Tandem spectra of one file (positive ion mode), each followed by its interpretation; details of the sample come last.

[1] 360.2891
79.0560[5];91.0546[7] "C7H7+";93.0720[5];105.0353[8];105.0676[5];117.0707[6] "C9H9+";119.0842[8];121.1001[8] "C9H13+";129.0701[7] "C10H9+";131.0848[12] "C10H11+";133.0996[7];143.0867[7] "C11H11+";145.1024[11] "C11H13+";147.1177[7] "C11H15+";159.1203[6];161.1341[5];163.0761[27] "C10H11O2+";171.1192[10];173.1328[9] "C13H17+";175.1491[7] "C13H19+";187.1476[7] "C14H19+";201.1659[6];227.1735[6];269.2285[5];293.2275[4] "C22H29+ (loss of CH9NO2)";311.2397[8];343.2668[8];360.2910[100] "C23H38NO2+ precursor"
What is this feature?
Tentatively the lipid FA 22:6 methyl ester (C23H34O2, [M+NH4]+). Estimated probability 0.61. RT 3.8 min.

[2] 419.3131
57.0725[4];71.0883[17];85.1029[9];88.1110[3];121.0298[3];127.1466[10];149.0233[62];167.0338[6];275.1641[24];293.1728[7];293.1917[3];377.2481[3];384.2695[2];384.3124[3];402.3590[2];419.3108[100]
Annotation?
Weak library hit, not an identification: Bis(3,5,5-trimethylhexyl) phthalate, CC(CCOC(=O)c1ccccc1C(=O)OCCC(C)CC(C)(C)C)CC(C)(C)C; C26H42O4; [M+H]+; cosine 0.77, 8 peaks. Ranked ion formulas (unconfirmed): C26H43O4+, score 0.31. RT 4.5 min.

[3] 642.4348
105.0698[12] "C8H9+";385.2933[6] "C22H41O5+";505.3537[6] "C30H49O6+";519.3320[4];607.3998[3];625.4088[100] "C38H57O7+ (loss of NH3)";642.4344[55] "C38H60NO7+ precursor"
What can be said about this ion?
Ion formula probably C38H60NO7+. Estimated probability 0.51. RT 4.9 min.
Chance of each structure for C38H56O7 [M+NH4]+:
- CCCCCCCCCCCCCCCC(=O)OCC(O)C1OC(c2ccc(C)cc2)OC2COC(c3ccc(C)cc3)OC21 (in silico) (0.10)
- something else (0.90)

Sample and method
Organism or sample type: Mus musculus
Sample metadata: enos background: +/+; health: control; genotype: db/m; material: retina
Project: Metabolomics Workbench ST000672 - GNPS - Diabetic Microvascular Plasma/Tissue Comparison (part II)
